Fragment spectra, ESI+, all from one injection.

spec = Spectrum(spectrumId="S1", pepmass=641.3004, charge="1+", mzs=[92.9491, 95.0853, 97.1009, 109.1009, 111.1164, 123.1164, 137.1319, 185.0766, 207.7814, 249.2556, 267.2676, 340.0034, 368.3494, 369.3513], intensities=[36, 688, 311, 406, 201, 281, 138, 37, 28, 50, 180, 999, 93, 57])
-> Fragments with one fitting formula: 137.1319 C10H17+, 123.1164 C9H15+, 111.1164 C8H15+, 109.1009 C8H13+, 97.1009 C7H13+, 95.0853 C7H11+. Elutes at 3151 s.

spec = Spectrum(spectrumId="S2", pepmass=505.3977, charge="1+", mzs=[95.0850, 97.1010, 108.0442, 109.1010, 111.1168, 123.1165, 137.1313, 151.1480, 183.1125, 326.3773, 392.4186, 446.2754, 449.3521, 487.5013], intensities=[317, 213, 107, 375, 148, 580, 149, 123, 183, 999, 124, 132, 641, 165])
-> Ranked ion formulas (unconfirmed): C30H53N2O4+ (71% of fragment height). Top candidate: [M+H]+ of C30H52N2O4. Assuming C30H53N2O4+: fragments: 326.3773 C22H48N+, 183.1125 C9H15N2O2+, 151.1480 C11H19+, 137.1313 C10H17+, 123.1165 C9H15+, 111.1168 C8H15+, 109.1010 C8H13+, 108.0442 C6H6NO+, 97.1010 C7H13+, 95.0850 C7H11+. Elutes at 3192 s.

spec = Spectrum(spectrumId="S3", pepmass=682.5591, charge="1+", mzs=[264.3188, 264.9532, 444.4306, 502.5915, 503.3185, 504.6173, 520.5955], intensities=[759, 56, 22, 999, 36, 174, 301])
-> Composition C40H76NO7+; not identified further. This scan alone may not settle the call. Much of the strong signal is not assigned to this ion. Elutes at 3128 s.

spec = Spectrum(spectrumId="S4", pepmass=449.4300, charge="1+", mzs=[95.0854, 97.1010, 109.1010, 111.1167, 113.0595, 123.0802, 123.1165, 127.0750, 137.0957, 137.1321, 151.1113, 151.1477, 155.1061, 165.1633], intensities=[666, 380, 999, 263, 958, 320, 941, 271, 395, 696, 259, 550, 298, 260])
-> Fragments with one fitting formula: 165.1633 C12H21+, 151.1477 C11H19+, 137.1321 C10H17+, 123.1165 C9H15+, 123.0802 C8H11O+, 111.1167 C8H15+, 109.1010 C8H13+, 97.1010 C7H13+, 95.0854 C7H11+. Elutes at 3196 s.

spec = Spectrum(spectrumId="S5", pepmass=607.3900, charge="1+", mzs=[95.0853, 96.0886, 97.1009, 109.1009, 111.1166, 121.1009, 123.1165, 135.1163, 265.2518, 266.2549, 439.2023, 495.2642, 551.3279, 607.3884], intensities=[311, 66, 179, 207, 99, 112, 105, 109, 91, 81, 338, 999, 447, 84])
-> C38H56O4P+; most likely C38H55O4P as [M+H]+. No structure assigned. Elutes at 3220 s.
Assigned peaks: 95.0853 = C7H11+; 97.1009 = C7H13+; 109.1009 = C8H13+; 111.1166 = C8H15+; 121.1009 = C9H13+; 123.1165 = C9H15+; 135.1163 = C10H15+; 265.2518 = C18H33O+; 439.2023 = C26H32O4P+ (loss of C12H24); 495.2642 = C30H40O4P+ (loss of C8H16); 551.3279 = C34H48O4P+ (loss of C4H8); 607.3884 = C38H56O4P+ precursor
Structure candidates for C38H55O4P [M+H]+, most likely first: 0.15 CC(C)(C)c1ccc(OP(=O)(Oc2ccc(C(C)(C)C)cc2C(C)(C)C)Oc2ccc(C(C)(C)C)cc2C(C)(C)C)cc1 (in silico); 0.06 (2-tert-butylphenyl) bis(2,4-ditert-butylphenyl) phosphate, CC(C)(C)c1ccc(OP(=O)(Oc2ccccc2C(C)(C)C)Oc2ccc(C(C)(C)C)cc2C(C)(C)C)c(C(C)(C)C)c1; 0.79 other

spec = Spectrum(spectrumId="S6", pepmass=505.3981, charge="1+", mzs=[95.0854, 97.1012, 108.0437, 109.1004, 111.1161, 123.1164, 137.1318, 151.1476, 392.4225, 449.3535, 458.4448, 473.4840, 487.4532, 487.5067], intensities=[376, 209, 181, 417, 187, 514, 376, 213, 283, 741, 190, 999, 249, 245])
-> Fragments with one fitting formula: 151.1476 C11H19+, 137.1318 C10H17+, 123.1164 C9H15+, 111.1161 C8H15+, 109.1004 C8H13+, 97.1012 C7H13+, 95.0854 C7H11+. Elutes at 3115 s.

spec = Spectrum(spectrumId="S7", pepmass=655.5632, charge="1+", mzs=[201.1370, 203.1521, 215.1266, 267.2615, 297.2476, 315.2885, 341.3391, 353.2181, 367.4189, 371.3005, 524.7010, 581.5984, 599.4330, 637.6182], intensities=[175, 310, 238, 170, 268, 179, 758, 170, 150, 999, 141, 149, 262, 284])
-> Composition C43H75O4+; not identified further. This scan alone may not settle the call. Much of the strong signal is not assigned to this ion. Elutes at 3169 s.

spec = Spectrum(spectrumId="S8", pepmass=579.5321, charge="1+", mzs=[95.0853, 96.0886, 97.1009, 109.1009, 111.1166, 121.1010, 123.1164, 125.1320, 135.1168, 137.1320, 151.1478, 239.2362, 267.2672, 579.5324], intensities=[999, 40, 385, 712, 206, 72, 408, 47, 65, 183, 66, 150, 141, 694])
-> Ion formula probably C37H71O4+. Elutes at 3149 s.
Assigned peaks: 95.0853 = C7H11+; 97.1009 = C7H13+; 109.1009 = C8H13+; 111.1166 = C8H15+; 121.1010 = C9H13+; 123.1164 = C9H15+; 125.1320 = C9H17+; 135.1168 = C10H15+; 137.1320 = C10H17+; 151.1478 = C11H19+; 239.2362 = C16H31O+; 267.2672 = C18H35O+; 579.5324 = C37H71O4+ precursor

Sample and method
Organism: Homo sapiens
MS platform: LTQ Orbitrap Velos
Method: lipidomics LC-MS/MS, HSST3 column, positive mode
Treatment: mock infection (control)
Material: primary lung fibroblasts
Time: 48 h
Study: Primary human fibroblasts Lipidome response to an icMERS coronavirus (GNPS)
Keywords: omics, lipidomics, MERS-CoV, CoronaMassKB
